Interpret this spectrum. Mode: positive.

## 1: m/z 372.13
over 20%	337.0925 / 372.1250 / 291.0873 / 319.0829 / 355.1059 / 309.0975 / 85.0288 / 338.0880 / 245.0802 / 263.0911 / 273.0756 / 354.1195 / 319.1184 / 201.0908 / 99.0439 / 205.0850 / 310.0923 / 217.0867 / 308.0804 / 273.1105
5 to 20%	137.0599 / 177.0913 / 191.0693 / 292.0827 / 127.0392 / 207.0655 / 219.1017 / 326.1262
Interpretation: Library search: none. No formula scored well. Low-mass fragments fit 85.0288 C4H5O2+. tR 1.7 min.

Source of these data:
Source given for the study: environmental samples
Acquired on: Q Exactive
Preparation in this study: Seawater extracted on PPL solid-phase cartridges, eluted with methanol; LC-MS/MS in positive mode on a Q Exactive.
Material: seawater dissolved organic matter
Method: positive mode
Extract: PPL solid-phase extraction
Project: Marine DOM Hawaii K-Bay Survey
MassIVE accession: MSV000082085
